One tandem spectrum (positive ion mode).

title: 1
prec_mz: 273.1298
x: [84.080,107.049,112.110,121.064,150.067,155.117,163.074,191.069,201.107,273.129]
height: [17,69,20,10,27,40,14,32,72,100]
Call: By mass alone: 112.110 C7H14N+, 84.080 C5H10N+. Often a marker: 84.080 (lysine or pipecolate immonium); isomers are possible. Formula: undetermined. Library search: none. RT 187 s.

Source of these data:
Organism or sample type: Mus musculus
MS platform: maXis
Preparation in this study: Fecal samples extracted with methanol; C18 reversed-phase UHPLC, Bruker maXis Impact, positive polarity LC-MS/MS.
Extract: methanol
Material: feces
Method: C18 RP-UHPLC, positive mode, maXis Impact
Data set: SEED Mouse Fecal
Keywords: mouse, fecal, SEED
Repository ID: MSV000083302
